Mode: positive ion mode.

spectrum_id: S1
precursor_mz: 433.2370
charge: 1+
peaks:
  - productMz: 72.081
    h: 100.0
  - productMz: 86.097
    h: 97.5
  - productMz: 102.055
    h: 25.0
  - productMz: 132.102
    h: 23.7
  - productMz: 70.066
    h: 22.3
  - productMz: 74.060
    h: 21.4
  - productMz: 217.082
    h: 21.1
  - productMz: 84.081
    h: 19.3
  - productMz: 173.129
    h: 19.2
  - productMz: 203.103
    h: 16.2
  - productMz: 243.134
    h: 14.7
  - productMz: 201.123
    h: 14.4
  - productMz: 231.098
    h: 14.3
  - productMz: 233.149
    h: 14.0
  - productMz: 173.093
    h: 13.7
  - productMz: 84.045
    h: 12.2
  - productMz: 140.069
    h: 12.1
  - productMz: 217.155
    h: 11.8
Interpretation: Best ion formula, uncertain: C20H37N2O6S+. This spectrum alone may not be enough to confirm it. (p = 0.62). RT = 1.4 min.
Peaks: 70.066 = C4H8N+ | 72.081 = C4H10N+ | 74.060 = C3H8NO+ | 84.045 = C4H6NO+ | 84.081 = C5H10N+ | 86.097 = C5H12N+ | 102.055 = C4H8NO2+ | 132.102 = C6H14NO2+ | 173.093 = C7H13N2O3+ | 173.129 = C8H17N2O2+ | 201.123 = C9H17N2O3+ | 203.103 = C8H15N2O4+ | 217.082 = C8H13N2O5+ | 217.155 = C10H21N2O3+ | 231.098 = C9H15N2O5+ | 233.149 = C10H21N2O4+ | 243.134 = C11H19N2O4+

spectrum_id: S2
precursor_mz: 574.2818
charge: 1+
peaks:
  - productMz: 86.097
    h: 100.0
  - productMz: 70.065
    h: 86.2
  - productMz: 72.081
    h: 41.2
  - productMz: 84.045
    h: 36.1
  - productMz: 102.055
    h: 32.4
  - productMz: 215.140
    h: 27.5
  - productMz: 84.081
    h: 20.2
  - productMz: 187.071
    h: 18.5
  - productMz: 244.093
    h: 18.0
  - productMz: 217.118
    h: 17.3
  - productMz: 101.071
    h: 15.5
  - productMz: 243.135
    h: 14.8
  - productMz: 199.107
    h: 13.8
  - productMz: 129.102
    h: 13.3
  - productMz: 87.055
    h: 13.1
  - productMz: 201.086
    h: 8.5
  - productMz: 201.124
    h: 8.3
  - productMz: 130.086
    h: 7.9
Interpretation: By mass alone: 102.055 C4H8NO2+, 101.071 C4H9N2O+, 87.055 C3H7N2O+, 86.097 C5H12N+, 84.081 C5H10N+, 84.045 C4H6NO+, 72.081 C4H10N+, 70.065 C4H8N+. Commonly read as 86.097 (leucine or isoleucine immonium), 84.081 (lysine or pipecolate immonium), 84.045 (glutamate or glutamine fragment), though other structures fit. RT = 1.4 min

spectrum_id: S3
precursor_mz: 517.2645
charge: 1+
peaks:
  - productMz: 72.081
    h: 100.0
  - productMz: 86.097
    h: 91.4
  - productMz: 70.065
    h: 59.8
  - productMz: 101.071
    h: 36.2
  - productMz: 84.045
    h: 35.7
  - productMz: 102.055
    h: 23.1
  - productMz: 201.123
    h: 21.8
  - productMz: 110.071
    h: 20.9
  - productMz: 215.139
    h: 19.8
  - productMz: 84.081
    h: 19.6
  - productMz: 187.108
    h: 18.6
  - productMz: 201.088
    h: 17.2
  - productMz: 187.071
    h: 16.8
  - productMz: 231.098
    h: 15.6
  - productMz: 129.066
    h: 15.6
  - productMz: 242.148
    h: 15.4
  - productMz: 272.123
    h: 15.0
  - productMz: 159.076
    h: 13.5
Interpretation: By mass alone: 159.076 C6H11N2O3+, 129.066 C5H9N2O2+, 102.055 C4H8NO2+, 101.071 C4H9N2O+, 86.097 C5H12N+, 84.081 C5H10N+, 84.045 C4H6NO+, 72.081 C4H10N+, 70.065 C4H8N+. Commonly read as 86.097 (leucine or isoleucine immonium), 84.081 (lysine or pipecolate immonium), 84.045 (glutamate or glutamine fragment), though other structures fit. RT = 1.4 min

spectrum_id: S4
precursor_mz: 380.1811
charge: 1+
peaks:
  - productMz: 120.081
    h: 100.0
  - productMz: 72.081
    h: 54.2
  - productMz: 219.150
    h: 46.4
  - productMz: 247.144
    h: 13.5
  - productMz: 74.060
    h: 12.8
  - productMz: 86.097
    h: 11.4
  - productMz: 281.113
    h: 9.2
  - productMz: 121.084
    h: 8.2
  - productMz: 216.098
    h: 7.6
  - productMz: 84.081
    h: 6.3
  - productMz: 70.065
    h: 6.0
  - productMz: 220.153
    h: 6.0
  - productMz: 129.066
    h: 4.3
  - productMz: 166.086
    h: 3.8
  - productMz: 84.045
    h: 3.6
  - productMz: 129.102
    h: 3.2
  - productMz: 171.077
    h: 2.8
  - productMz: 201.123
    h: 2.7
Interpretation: [M+H]+ of C18H25N3O6; a weak lead is Val-Phe-Asp, CC(C)C(N)C(=O)NC(Cc1ccccc1)C(=O)NC(CC(=O)O)C(=O)O or something close to it. (p = 0.61). RT = 1.4 min.
Structure candidates for C18H25N3O6 [M+H]+, most likely first: Val-Phe-Asp, CC(C)C(N)C(=O)NC(Cc1ccccc1)C(=O)NC(CC(=O)O)C(=O)O: 0.61 | something else: 0.39
Peaks: 70.065 = C4H8N+ | 72.081 = C4H10N+ | 74.060 = C3H8NO+ | 84.081 = C5H10N+ | 86.097 = C5H12N+ | 129.066 = C5H9N2O2+ | 216.098 = C8H14N3O4+ | 219.150 = C13H19N2O+ | 247.144 = C14H19N2O2+ | 281.113 = C13H17N2O5+ (loss of C5H9NO)

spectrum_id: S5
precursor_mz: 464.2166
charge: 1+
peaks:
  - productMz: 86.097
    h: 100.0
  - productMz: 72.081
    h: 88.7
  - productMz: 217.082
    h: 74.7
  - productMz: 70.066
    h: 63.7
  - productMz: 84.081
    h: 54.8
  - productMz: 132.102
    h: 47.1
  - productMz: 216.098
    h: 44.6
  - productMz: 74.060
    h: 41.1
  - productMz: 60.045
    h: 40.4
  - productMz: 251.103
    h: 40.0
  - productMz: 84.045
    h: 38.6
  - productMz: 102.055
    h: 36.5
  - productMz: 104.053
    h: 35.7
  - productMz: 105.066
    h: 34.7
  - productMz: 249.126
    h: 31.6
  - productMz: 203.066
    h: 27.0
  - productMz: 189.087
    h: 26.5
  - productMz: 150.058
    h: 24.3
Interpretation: By mass alone: 105.066 C3H9N2O2+, 102.055 C4H8NO2+, 86.097 C5H12N+, 84.081 C5H10N+, 84.045 C4H6NO+, 74.060 C3H8NO+, 72.081 C4H10N+, 70.066 C4H8N+, 60.045 C2H6NO+. Commonly read as 86.097 (leucine or isoleucine immonium), 84.081 (lysine or pipecolate immonium), 84.045 (glutamate or glutamine fragment), though other structures fit. RT = 1.4 min

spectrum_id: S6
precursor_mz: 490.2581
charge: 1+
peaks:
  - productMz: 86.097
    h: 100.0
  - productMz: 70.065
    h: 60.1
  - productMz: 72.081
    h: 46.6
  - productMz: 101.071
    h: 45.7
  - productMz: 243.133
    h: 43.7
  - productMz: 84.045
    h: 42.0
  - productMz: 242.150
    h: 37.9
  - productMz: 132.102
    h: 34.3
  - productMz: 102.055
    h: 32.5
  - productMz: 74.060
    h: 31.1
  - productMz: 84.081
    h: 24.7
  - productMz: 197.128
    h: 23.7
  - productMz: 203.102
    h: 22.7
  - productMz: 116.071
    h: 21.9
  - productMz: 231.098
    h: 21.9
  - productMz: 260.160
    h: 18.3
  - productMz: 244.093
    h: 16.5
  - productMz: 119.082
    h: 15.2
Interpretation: Ranked ion formulas (unconfirmed): C22H40N3O7S+, score 0.18. By mass alone: 116.071 C5H10NO2+, 102.055 C4H8NO2+, 101.071 C4H9N2O+, 86.097 C5H12N+, 84.081 C5H10N+, 84.045 C4H6NO+, 74.060 C3H8NO+, 72.081 C4H10N+, 70.065 C4H8N+. Commonly read as 86.097 (leucine or isoleucine immonium), 84.081 (lysine or pipecolate immonium), 84.045 (glutamate or glutamine fragment), though other structures fit. RT = 1.4 min

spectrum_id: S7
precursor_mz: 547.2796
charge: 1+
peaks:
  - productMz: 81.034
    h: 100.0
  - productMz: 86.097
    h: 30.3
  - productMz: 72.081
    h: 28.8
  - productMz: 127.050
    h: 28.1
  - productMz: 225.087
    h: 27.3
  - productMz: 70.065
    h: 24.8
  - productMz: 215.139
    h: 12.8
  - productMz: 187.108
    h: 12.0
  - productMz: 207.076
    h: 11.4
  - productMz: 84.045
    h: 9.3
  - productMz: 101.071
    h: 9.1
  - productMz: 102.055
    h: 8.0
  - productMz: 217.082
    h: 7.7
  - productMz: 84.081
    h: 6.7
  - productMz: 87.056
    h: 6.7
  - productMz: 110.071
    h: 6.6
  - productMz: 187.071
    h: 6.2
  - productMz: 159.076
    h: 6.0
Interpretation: Ranked ion formulas (unconfirmed): C32H39N2O6+, score 0.20. By mass alone: 159.076 C6H11N2O3+, 127.050 C5H7N2O2+, 102.055 C4H8NO2+, 101.071 C4H9N2O+, 87.056 C3H7N2O+, 86.097 C5H12N+, 84.081 C5H10N+, 84.045 C4H6NO+, 81.034 C5H5O+, 72.081 C4H10N+, 70.065 C4H8N+. Commonly read as 86.097 (leucine or isoleucine immonium), 70.065 (proline immonium), though other structures fit. RT = 1.4 min

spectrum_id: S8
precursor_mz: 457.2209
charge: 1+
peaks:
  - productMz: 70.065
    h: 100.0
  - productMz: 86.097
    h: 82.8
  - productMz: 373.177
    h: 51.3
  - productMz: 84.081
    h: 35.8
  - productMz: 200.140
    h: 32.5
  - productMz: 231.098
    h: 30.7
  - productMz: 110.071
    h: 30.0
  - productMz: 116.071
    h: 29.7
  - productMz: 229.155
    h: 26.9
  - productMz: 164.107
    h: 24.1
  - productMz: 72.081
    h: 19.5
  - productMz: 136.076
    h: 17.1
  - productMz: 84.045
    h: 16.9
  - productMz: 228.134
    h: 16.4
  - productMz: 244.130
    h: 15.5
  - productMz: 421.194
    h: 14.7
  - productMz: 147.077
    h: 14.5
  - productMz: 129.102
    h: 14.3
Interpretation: By mass alone: 164.107 C10H14NO+, 147.077 C5H11N2O3+, 129.102 C6H13N2O+, 116.071 C5H10NO2+, 86.097 C5H12N+, 84.081 C5H10N+, 84.045 C4H6NO+, 72.081 C4H10N+, 70.065 C4H8N+. Commonly read as 86.097 (leucine or isoleucine immonium), 84.081 (lysine or pipecolate immonium), 84.045 (glutamate or glutamine fragment), though other structures fit. RT = 1.4 min

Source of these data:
Organism or sample type: Mus musculus
Mass spectrometer: QExactive
Preparation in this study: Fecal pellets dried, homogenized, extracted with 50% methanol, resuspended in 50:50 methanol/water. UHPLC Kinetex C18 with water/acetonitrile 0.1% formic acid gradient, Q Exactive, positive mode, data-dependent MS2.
Time: 1 week
Strain: DBA/2J
Material: feces
Project: Mouse Paroxetine administration
MassIVE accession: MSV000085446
